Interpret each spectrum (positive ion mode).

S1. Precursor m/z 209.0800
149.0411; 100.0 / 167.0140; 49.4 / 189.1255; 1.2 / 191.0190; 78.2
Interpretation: Tentative composition C11H13O4+. This scan alone may not settle the call. Much of the strong signal is not assigned to this ion. Retention 1427 s.

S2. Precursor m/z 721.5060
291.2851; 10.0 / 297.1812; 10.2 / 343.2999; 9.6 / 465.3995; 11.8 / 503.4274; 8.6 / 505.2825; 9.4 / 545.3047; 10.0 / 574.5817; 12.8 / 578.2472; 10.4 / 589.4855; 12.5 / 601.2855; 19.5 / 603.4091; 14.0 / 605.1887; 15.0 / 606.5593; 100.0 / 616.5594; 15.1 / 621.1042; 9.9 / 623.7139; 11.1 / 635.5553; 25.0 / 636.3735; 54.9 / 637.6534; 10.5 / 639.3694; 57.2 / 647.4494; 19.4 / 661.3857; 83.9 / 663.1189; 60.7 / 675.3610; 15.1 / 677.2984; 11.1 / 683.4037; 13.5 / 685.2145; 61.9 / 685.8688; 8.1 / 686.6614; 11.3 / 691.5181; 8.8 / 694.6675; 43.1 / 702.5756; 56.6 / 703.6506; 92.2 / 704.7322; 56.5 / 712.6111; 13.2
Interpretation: Tentative composition C38H73O12+. This scan alone may not settle the call. Retention 1293 s.

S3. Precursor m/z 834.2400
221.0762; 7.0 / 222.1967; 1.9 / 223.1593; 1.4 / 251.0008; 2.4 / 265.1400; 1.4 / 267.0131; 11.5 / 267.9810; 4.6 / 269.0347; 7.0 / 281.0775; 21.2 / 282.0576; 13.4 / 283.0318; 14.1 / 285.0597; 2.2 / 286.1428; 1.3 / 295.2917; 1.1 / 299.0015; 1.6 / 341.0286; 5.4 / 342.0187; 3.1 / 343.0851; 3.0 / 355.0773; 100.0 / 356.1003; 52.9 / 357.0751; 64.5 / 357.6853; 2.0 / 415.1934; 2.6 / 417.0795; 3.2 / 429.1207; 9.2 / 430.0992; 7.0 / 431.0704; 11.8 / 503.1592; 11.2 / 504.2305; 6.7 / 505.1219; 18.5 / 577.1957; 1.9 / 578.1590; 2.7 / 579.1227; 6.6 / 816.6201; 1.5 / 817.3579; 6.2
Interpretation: Reads as siloxane background ion. This scan alone may not settle the call. Confidence 0.93. Retention 1412 s.

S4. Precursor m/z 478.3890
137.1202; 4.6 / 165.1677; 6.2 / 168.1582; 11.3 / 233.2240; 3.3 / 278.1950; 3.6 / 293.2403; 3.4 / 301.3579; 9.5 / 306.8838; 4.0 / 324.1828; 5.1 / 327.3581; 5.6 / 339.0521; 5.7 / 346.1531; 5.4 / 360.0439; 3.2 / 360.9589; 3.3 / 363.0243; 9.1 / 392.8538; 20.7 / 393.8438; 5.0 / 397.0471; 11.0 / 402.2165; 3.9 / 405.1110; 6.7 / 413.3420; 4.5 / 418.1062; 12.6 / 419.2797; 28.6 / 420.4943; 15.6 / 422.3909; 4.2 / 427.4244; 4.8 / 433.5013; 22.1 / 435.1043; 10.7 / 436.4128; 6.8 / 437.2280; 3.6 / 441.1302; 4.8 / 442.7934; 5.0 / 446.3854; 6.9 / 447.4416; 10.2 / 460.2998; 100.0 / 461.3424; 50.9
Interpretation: Tentative composition C29H52NO4+. Much of the strong signal is not assigned to this ion. Retention 1239 s.

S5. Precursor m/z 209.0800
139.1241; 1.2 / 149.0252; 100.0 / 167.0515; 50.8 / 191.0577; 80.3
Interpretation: Tentative composition C11H13O4+. This scan alone may not settle the call. Much of the strong signal is not assigned to this ion. Retention 1336 s.

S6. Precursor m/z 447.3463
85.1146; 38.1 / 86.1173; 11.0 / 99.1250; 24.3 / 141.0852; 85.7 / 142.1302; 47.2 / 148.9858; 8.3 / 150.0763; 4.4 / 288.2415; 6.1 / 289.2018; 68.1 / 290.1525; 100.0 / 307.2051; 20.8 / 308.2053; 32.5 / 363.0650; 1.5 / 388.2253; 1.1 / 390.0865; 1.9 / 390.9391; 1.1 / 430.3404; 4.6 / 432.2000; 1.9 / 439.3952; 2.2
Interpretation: Tentative composition C28H47O4+. This scan alone may not settle the call. Much of the strong signal is not assigned to this ion. Retention 1253 s.

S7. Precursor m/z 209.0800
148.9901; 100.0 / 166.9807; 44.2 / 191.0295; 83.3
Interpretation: Tentative composition C11H13O4+. This scan alone may not settle the call. Much of the strong signal is not assigned to this ion. Retention 1357 s.

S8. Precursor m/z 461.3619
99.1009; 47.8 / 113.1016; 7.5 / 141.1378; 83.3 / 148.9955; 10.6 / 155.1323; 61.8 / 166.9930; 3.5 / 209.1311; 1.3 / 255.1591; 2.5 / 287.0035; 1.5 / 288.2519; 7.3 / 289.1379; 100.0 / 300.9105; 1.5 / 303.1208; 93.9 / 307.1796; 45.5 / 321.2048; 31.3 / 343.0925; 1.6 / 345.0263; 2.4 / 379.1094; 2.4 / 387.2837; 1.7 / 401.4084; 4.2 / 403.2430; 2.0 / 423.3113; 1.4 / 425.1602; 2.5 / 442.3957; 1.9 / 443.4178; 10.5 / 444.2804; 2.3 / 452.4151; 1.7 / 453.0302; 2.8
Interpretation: Composition C29H49O4+; not identified further. This scan alone may not settle the call. Much of the strong signal is not assigned to this ion. Retention 1390 s.

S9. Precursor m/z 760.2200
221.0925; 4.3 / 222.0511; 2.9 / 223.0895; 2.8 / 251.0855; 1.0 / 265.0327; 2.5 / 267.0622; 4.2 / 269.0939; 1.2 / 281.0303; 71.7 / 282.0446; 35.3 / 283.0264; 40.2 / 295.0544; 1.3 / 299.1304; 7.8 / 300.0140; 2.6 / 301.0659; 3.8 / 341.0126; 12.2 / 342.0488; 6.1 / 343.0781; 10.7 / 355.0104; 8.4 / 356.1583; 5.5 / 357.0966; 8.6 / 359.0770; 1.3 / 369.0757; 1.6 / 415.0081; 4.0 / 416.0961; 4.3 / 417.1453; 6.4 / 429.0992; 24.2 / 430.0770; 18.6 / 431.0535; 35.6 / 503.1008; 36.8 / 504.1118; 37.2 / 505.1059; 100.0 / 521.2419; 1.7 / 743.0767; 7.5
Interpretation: Reads as siloxane background ion. This scan alone may not settle the call. Confidence 0.93. Retention 1365 s.

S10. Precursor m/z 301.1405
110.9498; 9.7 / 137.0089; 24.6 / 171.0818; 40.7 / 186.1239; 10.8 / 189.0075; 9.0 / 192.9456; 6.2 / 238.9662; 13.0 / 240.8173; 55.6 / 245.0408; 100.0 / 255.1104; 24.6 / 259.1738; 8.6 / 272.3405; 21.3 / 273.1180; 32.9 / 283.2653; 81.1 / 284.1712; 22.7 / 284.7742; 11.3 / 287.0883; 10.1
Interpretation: Tentative composition C16H22NaO4+. This scan alone may not settle the call. Retention 1370 s.

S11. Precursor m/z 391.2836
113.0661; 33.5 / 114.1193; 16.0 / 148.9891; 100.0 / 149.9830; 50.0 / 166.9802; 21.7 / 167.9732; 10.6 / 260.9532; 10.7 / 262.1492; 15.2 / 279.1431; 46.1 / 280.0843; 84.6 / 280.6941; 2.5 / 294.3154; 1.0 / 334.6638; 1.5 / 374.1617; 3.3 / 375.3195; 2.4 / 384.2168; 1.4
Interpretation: Tentative composition C24H39O4+. This scan alone may not settle the call. Much of the strong signal is not assigned to this ion. Retention 1348 s.

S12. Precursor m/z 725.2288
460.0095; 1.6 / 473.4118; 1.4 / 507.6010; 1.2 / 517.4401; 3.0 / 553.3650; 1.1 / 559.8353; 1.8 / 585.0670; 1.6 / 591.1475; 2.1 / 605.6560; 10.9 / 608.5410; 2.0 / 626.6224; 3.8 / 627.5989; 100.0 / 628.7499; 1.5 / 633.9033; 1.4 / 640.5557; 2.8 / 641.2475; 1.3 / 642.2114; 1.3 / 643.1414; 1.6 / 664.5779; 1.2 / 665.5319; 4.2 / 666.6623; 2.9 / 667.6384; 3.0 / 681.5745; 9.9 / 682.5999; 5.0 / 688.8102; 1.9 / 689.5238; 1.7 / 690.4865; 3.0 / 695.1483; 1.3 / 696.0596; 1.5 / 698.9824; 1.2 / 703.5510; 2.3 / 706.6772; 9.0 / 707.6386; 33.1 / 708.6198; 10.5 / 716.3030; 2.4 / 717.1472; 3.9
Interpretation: Tentative composition C33H41O18+. This scan alone may not settle the call. Much of the strong signal is not assigned to this ion. Retention 1304 s.

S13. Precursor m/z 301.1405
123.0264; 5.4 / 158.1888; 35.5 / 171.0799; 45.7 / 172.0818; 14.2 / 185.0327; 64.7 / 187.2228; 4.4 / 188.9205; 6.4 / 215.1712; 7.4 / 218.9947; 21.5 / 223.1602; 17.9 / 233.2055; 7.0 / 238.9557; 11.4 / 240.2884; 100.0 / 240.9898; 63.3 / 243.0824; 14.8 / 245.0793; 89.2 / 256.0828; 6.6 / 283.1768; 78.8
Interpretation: Composition C16H22NaO4+; not identified further. This ion alone may not settle the call. Retention 1247 s.

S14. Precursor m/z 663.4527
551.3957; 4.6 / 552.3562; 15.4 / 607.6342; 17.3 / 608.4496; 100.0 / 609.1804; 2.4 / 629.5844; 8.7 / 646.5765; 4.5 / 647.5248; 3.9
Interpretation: Composition C42H64O4P+; not identified further. This scan alone may not settle the call. Much of the strong signal is not assigned to this ion. Retention 1319 s.

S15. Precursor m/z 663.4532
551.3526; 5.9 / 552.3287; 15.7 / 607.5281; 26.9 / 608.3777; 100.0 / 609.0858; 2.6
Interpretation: Composition C42H64O4P+; not identified further. This scan alone may not settle the call. Much of the strong signal is not assigned to this ion. Retention 1264 s.

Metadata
Acquired on: LTQ Velos ETD
Run type: blank
Method: LC-MS/MS lipidomics positive mode
Data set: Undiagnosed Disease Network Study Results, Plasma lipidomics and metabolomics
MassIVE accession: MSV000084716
